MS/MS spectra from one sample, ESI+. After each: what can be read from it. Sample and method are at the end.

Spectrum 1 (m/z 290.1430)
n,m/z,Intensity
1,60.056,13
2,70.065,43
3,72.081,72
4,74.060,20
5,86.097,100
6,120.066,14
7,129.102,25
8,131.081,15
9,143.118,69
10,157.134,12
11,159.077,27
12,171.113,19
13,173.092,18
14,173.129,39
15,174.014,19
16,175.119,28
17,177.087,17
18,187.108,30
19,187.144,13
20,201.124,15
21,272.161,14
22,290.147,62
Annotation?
Fragments with one fitting formula: 131.081 C5H11N2O2+, 120.066 C4H10NO3+, 86.097 C5H12N+, 74.060 C3H8NO+, 72.081 C4H10N+, 70.065 C4H8N+. Possible markers: 86.097 (leucine or isoleucine immonium), 70.065 (proline immonium). tR 39 s.

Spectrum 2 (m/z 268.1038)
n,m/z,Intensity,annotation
1,86.097,6,
2,132.102,7,
3,136.062,100,C5H6N5+ protonated adenine
4,137.046,33,C5H5N4O+
5,155.043,5,
6,268.104,11,C10H14N5O4+ precursor
Annotation?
Likely Adenosine, Nc1ncnc2c1ncn2C1OC(CO)C(O)C1O (C10H13N5O4, [M+H]+). Class: Purine nucleosides. tR 45 s.
Chance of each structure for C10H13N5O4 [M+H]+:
0.81 Adenosine, Nc1ncnc2c1ncn2C1OC(CO)C(O)C1O
0.19 something else

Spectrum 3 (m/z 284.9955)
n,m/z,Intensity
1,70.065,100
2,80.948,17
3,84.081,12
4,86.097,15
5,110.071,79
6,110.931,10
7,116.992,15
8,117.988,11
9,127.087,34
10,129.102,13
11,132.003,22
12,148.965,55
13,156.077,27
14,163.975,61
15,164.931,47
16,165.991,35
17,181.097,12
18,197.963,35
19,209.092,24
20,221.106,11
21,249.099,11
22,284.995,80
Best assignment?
Fragments with one fitting formula: 84.081 C5H10N+, 70.065 C4H8N+. Possible markers: 70.065 (proline immonium). tR 38 s.

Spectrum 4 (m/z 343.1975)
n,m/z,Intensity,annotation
1,70.066,29,C4H8N+
2,72.081,9,C4H10N+
3,84.081,18,C5H10N+
4,86.097,3,
5,116.071,14,C5H10NO2+
6,127.087,5,C6H11N2O+
7,129.102,100,C6H13N2O+
8,130.050,4,
9,147.076,12,C5H11N2O3+
10,169.134,5,C9H17N2O+
11,173.092,5,C7H13N2O3+
12,183.149,9,C10H19N2O+
13,197.129,4,
14,215.139,6,C10H19N2O3+
15,228.171,16,C11H22N3O2+
16,244.129,30,C10H18N3O4+ (loss of C5H9NO)
17,343.197,6,C15H27N4O5+ precursor
Identity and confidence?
C15H27N4O5+; most likely C15H26N4O5 as [M+H]+. No structure assigned. tR 52 s.

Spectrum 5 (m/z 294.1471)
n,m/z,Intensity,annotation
1,70.065,4,C4H8N+
2,84.045,8,C4H6NO+
3,84.081,5,C5H10N+
4,86.060,5,C4H8NO+
5,86.097,22,C5H12N+
6,88.039,8,C3H6NO2+
7,97.029,5,C5H5O2+
8,101.071,5,C4H9N2O+
9,120.081,100,C8H10N+
10,130.050,43,C5H8NO3+
11,132.102,12,C6H14NO2+
12,143.058,5,
13,143.118,5,C7H15N2O+
14,147.076,68,C5H11N2O3+
15,165.102,5,C9H13N2O+
16,212.128,9,C11H18NO3+ (loss of C3H2N2O)
17,230.139,32,
18,248.149,7,
19,258.134,39,
20,276.144,47,
21,277.119,8,C14H17N2O4+ (loss of NH3)
22,294.145,14,C14H20N3O4+ precursor
What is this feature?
C14H20N3O4+; most likely C14H19N3O4 as [M+H]+. No structure assigned. tR 57 s.

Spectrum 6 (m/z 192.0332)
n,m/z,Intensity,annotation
1,58.995,8,C2H3S+
2,86.990,8,C3H3OS+
3,88.039,25,C3H6NO2+
4,100.022,24,C4H6NS+ (loss of C2H4O4)
5,105.001,13,C3H5O2S+ (loss of C3H5NO2)
6,129.001,3,
7,146.027,100,C5H8NO2S+ (loss of CH2O2)
8,175.006,4,
9,192.033,8,C6H10NO4S+ precursor
Which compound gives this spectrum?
[M+H]+ of C6H9NO4S; best candidate, uncertain: 2-methyl-1,3-thiazolidine-2,4-dicarboxylic acid, CC1(C(=O)O)NC(C(=O)O)CS1. Class: Carboxylic acids and derivatives. tR 51 s.
Chance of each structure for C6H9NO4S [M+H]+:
0.50 2-methyl-1,3-thiazolidine-2,4-dicarboxylic acid, CC1(C(=O)O)NC(C(=O)O)CS1
0.08 2-(carboxymethyl)-1,3-thiazolidine-4-carboxylic acid, O=C(O)CC1NC(C(=O)O)CS1
0.05 2-methyl-1,3-thiazolidine-2,5-dicarboxylic acid, CC1(C(=O)O)NCC(C(=O)O)S1
0.04 thiomorpholine-3,5-dicarboxylic acid, O=C(O)C1CSCC(C(=O)O)N1
0.33 something else

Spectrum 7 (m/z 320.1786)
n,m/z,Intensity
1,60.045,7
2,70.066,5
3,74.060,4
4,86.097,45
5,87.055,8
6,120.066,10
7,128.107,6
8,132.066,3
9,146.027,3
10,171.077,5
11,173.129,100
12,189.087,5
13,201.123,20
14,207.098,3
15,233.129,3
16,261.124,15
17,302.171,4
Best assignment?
Fragments with one fitting formula: 128.107 C7H14NO+, 120.066 C4H10NO3+, 87.055 C3H7N2O+, 86.097 C5H12N+, 60.045 C2H6NO+. Possible markers: 86.097 (leucine or isoleucine immonium). tR 55 s.

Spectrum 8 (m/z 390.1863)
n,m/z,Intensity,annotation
1,84.045,22,C4H6NO+
2,86.097,100,C5H12N+
3,102.055,24,C4H8NO2+
4,129.066,4,
5,130.050,17,C5H8NO3+
6,148.061,38,C5H10NO4+
7,197.129,20,C10H17N2O2+
8,215.139,62,C10H19N2O3+
9,225.123,5,C11H17N2O3+
10,241.082,9,C10H13N2O5+
11,243.134,35,C11H19N2O4+
12,259.093,18,C10H15N2O6+
13,277.103,4,
What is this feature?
[M+H]+ of C16H27N3O8; a weak lead is Leu-Glu-Glu, CC(C)CC(N)C(=O)NC(CCC(=O)O)C(=O)NC(CCC(=O)O)C(=O)O or something close to it. Class: Polypeptides. tR 59 s.
Chance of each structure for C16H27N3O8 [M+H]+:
0.40 Leu-Glu-Glu, CC(C)CC(N)C(=O)NC(CCC(=O)O)C(=O)NC(CCC(=O)O)C(=O)O
0.06 Ile-Glu-Glu, CCC(C)C(N)C(=O)NC(CCC(=O)O)C(=O)NC(CCC(=O)O)C(=O)O
0.54 something else

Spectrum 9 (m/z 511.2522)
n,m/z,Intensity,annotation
1,70.066,77,C4H8N+
2,86.060,10,C4H8NO+
3,127.087,100,C6H11N2O+
4,155.082,39,C7H11N2O2+
5,171.076,5,C7H11N2O3+
6,187.108,31,C8H15N2O3+
7,244.130,3,
8,250.119,5,C12H16N3O3+
9,268.129,6,C12H18N3O4+
10,325.151,8,C14H21N4O5+
11,357.177,10,C15H25N4O6+
12,511.251,6,C22H35N6O8+ precursor
Identity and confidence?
[M+H]+ of C22H34N6O8; a weak lead is CC(NC(=O)C1CCCN1C(=O)CNC(=O)C1CC(O)CN1C(=O)C1CCCN1C(=O)CN)C(=O)O or something close to it. Class: Polypeptides. tR 55 s.
Chance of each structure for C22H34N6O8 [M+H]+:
0.65 CC(NC(=O)C1CCCN1C(=O)CNC(=O)C1CC(O)CN1C(=O)C1CCCN1C(=O)CN)C(=O)O
0.35 something else

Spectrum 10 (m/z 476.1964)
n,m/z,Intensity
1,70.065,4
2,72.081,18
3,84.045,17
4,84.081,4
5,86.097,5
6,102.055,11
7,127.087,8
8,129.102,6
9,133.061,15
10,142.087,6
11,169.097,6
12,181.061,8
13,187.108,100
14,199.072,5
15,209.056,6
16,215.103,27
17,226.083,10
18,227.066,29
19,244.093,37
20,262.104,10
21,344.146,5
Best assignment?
Fragments with one fitting formula: 169.097 C8H13N2O2+, 142.087 C7H12NO2+, 129.102 C6H13N2O+, 127.087 C6H11N2O+, 102.055 C4H8NO2+, 86.097 C5H12N+, 84.045 C4H6NO+, 72.081 C4H10N+. Possible markers: 84.045 (glutamate or glutamine fragment). tR 51 s.

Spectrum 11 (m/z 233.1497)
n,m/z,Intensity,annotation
1,56.050,10,C3H6N+
2,58.066,3,
3,74.060,100,C3H8NO+
4,79.021,7,
5,86.097,25,C5H12N+
6,101.071,4,C4H9N2O+
7,132.102,28,C6H14NO2+
8,155.082,7,C7H11N2O2+ (loss of C3H10O2)
9,187.144,20,C9H19N2O2+ (loss of CH2O2)
10,215.139,6,C10H19N2O3+ (loss of H2O)
11,233.150,14,C10H21N2O4+ precursor
What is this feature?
C10H21N2O4+; most likely C10H20N2O4 as [M+H]+. No structure assigned. Class: Carboxylic acids and derivatives. tR 58 s.
Chance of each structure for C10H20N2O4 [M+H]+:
0.30 Threonylleucine, CC(C)CC(NC(=O)C(N)C(C)O)C(=O)O
0.10 Thr-Ile, CCC(C)C(NC(=O)C(N)C(C)O)C(=O)O
0.60 something else

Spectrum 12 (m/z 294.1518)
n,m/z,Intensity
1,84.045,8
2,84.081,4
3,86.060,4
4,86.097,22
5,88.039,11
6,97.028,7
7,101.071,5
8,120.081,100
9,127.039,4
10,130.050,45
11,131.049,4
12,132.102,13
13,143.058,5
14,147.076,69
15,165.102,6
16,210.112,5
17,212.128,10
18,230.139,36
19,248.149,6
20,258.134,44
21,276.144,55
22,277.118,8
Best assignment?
Fragments with one fitting formula: 165.102 C9H13N2O+, 147.076 C5H11N2O3+, 132.102 C6H14NO2+, 120.081 C8H10N+, 97.028 C5H5O2+, 88.039 C3H6NO2+, 86.097 C5H12N+, 84.045 C4H6NO+. Possible markers: 120.081 (phenylalanine immonium), 86.097 (leucine or isoleucine immonium). tR 56 s.

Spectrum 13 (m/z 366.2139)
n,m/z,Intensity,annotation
1,70.065,6,C4H8N+
2,86.097,11,C5H12N+
3,110.071,80,C5H8N3+
4,116.071,6,C5H10NO2+
5,120.081,10,C8H10N+
6,138.066,6,C6H8N3O+
7,156.077,6,C6H10N3O2+
8,166.061,38,C7H8N3O2+
9,166.085,8,
10,178.134,20,C10H16N3+
11,206.129,4,C11H16N3O+
12,223.156,49,C11H19N4O+
13,229.155,4,
14,234.124,27,C12H16N3O2+
15,235.119,10,C11H15N4O2+
16,251.150,100,C12H19N4O2+
17,253.130,4,
18,366.214,7,C17H28N5O4+ precursor
Which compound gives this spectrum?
[M+H]+ of C17H27N5O4; a weak lead is CC(C)CC(N)C(=O)NC(Cc1cnc[nH]1)C(=O)N1CCCC1C(=O)O or something close to it. tR 53 s.
Chance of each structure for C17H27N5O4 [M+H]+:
0.39 CC(C)CC(N)C(=O)NC(Cc1cnc[nH]1)C(=O)N1CCCC1C(=O)O
0.17 CCC(C)C(N)C(=O)NC(Cc1cnc[nH]1)C(=O)N1CCCC1C(=O)O
0.44 something else

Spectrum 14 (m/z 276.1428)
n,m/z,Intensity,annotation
1,60.045,12,C2H6NO+
2,70.065,10,C4H8N+
3,72.081,45,C4H10N+
4,84.045,19,C4H6NO+
5,84.081,51,C5H10N+
6,86.097,88,C5H12N+
7,88.039,22,C3H6NO2+
8,102.037,17,
9,120.066,14,C4H10NO3+
10,129.102,100,
11,130.050,22,C5H8NO3+
12,132.102,28,C6H14NO2+
13,143.118,16,
14,147.076,15,
15,157.097,12,
16,159.077,16,
17,159.113,26,
18,173.129,23,
19,212.128,18,C11H18NO3+ (loss of CH2O2 + H2O)
20,230.139,70,C11H20NO4+ (loss of CH2O2)
21,258.133,53,
22,276.143,47,C12H22NO6+ precursor
What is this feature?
Ion formula probably C12H22NO6+. tR 50 s.

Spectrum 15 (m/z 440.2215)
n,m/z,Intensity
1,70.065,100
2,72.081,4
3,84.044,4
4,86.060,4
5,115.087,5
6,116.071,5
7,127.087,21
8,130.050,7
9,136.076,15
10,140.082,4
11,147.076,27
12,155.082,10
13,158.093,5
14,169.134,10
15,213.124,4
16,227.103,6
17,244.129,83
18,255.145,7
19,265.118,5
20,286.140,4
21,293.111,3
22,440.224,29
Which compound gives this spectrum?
Formula candidates: C21H34N3O5S+, score 0.19. Fragments with one fitting formula: 169.134 C9H17N2O+, 155.082 C7H11N2O2+, 147.076 C5H11N2O3+, 136.076 C8H10NO+, 130.050 C5H8NO3+, 127.087 C6H11N2O+, 116.071 C5H10NO2+, 115.087 C5H11N2O+, 70.065 C4H8N+. Possible markers: 70.065 (proline immonium). tR 59 s.

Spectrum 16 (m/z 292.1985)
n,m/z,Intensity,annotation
1,60.056,4,
2,70.066,32,C4H8N+
3,72.081,10,C4H10N+
4,74.060,3,
5,84.045,4,C4H6NO+
6,84.081,27,C5H10N+
7,86.097,16,C5H12N+
8,110.071,9,C5H8N3+
9,118.086,100,C5H12NO2+
10,127.087,7,C6H11N2O+
11,129.102,14,C6H13N2O+
12,136.076,3,
13,143.118,9,C7H15N2O+
14,156.077,6,C6H10N3O2+
15,159.113,5,C7H15N2O2+
16,164.029,4,
17,164.931,5,
18,175.119,52,C6H15N4O2+
19,176.066,23,C5H10N3O4+
20,248.062,4,
21,248.099,4,
22,275.139,10,
Annotation?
Ion formula probably C11H26N5O4+. This ion alone may not settle the call. tR 38 s.

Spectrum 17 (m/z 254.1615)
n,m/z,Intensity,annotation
1,70.065,3,
2,125.071,3,
3,167.118,7,C9H15N2O+ (loss of C2H5N3O)
4,194.129,17,C10H16N3O+ (loss of CH4N2O)
5,195.113,89,C10H15N2O2+ (loss of CH5N3)
6,237.135,6,C11H17N4O2+ (loss of NH3)
7,254.161,100,C11H20N5O2+ precursor
What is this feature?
[M+H]+ of C11H19N5O2; a weak lead is Verpacamide A, NC(N)=NCCCC1NC(=O)C2CCCN2C1=O or something close to it. Class: Carboxylic acids and derivatives. tR 39 s.
Chance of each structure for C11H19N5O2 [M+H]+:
0.60 Verpacamide A, NC(N)=NCCCC1NC(=O)C2CCCN2C1=O
0.40 something else

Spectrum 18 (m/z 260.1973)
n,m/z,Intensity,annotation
1,70.065,6,C4H8N+
2,72.081,3,
3,84.045,5,C4H6NO+
4,84.081,100,C5H10N+
5,86.097,64,C5H12N+
6,101.071,3,
7,101.107,5,C5H13N2+
8,127.087,5,C6H11N2O+
9,129.102,44,C6H13N2O+
10,130.050,27,C5H8NO3+
11,130.086,24,C6H12NO2+
12,143.118,10,C7H15N2O+
13,147.077,48,C5H11N2O3+
14,147.113,40,C6H15N2O2+
15,242.187,4,
16,243.134,3,
17,243.171,12,C12H23N2O3+ (loss of NH3)
18,260.197,33,C12H26N3O3+ precursor
Annotation?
Likely H-Lys-Leu-OH, CC(C)CC(NC(=O)C(N)CCCCN)C(=O)O or a close isomer (C12H25N3O3, [M+H]+). Class: Carboxylic acids and derivatives. tR 39 s.
Chance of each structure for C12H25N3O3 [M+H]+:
0.09 Lysyl-Isoleucine, CCC(C)C(NC(=O)C(N)CCCCN)C(=O)O
0.05 isoleucyl-lysine, CCC(C)C(N)C(=O)NC(CCCCN)C(=O)O
0.05 H-Lys-Leu-OH, CC(C)CC(NC(=O)C(N)CCCCN)C(=O)O
0.03 6-amino-2-(2-aminohexanoylamino)hexanoic acid, CCCCC(N)C(=O)NC(CCCCN)C(=O)O
0.78 something else

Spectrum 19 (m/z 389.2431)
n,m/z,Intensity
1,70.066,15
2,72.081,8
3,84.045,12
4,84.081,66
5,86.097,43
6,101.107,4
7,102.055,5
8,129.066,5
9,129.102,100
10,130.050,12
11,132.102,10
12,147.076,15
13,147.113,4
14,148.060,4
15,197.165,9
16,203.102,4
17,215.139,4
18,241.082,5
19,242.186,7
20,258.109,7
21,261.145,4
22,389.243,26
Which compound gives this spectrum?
Formula candidates: C22H33N2O4+, score 0.80. The first would be C22H32N2O4 as [M+H]+. Assuming C22H33N2O4+: peaks explained: 215.139 C10H19N2O3+, 197.165 C11H21N2O+, 148.060 C5H10NO4+, 147.113 C6H15N2O2+, 147.076 C5H11N2O3+, 132.102 C6H14NO2+, 130.050 C5H8NO3+, 129.102 C6H13N2O+, 129.066 C5H9N2O2+, 102.055 C4H8NO2+, 101.107 C5H13N2+, 86.097 C5H12N+, 84.081 C5H10N+, 84.045 C4H6NO+, 72.081 C4H10N+, 70.066 C4H8N+. tR 43 s.

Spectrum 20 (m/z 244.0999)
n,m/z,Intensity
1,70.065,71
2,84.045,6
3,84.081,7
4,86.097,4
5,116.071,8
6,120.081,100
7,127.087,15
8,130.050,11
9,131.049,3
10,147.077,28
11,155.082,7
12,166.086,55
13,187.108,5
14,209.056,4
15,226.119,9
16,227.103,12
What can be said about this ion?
Formula candidates: C11H18NO3S+, score 0.18. Fragments with one fitting formula: 166.086 C9H12NO2+, 147.077 C5H11N2O3+, 130.050 C5H8NO3+, 120.081 C8H10N+, 116.071 C5H10NO2+, 84.081 C5H10N+, 84.045 C4H6NO+, 70.065 C4H8N+. Possible markers: 120.081 (phenylalanine immonium), 70.065 (proline immonium). tR 44 s.

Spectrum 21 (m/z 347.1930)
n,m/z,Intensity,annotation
1,72.081,14,C4H10N+
2,84.045,4,
3,86.097,100,C5H12N+
4,101.071,3,
5,106.050,4,C3H8NO3+
6,129.102,6,C6H13N2O+
7,130.050,7,C5H8NO3+
8,131.118,32,C6H15N2O+
9,147.076,10,C5H11N2O3+
10,173.129,3,
11,187.144,3,
12,199.071,4,C8H11N2O4+
13,208.097,7,C11H14NO3+
14,216.098,12,C8H14N3O4+
15,217.082,8,C8H13N2O5+
16,225.124,12,C11H17N2O3+
17,234.109,8,C8H16N3O5+
18,242.150,25,C11H20N3O3+
19,329.182,3,
What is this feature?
[M+H]+ of C14H26N4O6; a weak lead is Ile-Gln-Ser, CCC(C)C(N)C(=O)NC(CCC(N)=O)C(=O)NC(CO)C(=O)O or something close to it. Class: Polypeptides. tR 51 s.
Chance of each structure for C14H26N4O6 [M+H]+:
0.20 Ile-Gln-Ser, CCC(C)C(N)C(=O)NC(CCC(N)=O)C(=O)NC(CO)C(=O)O
0.12 Leu-Gln-Ser, CC(C)CC(N)C(=O)NC(CCC(N)=O)C(=O)NC(CO)C(=O)O
0.68 something else

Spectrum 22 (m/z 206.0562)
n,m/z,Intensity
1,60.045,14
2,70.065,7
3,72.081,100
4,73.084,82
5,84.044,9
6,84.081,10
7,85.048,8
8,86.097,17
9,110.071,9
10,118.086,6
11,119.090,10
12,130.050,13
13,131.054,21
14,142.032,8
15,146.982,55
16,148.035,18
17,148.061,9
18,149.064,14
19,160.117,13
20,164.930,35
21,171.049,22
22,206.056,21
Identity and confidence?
Ion formula probably C5H14NNaO4P+. A better scan would help confirm this. tR 39 s.

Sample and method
Organism: Bacteroides thetaiotaomicron
Mass spectrometer: Q Exactive
Preparation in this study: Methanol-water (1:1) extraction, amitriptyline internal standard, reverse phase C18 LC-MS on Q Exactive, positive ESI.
Sample metadata: setting: anaerobic; medium: diluted BHI; dose: 50 uL; treatment: IQ; time: 12 h; strain: VPI-5482; method: C18 reverse phase, positive ESI, Q Exactive; material: culture supernatant; extract: methanol-water (1:1)
Project: Bacteroides thetaiotaomicron
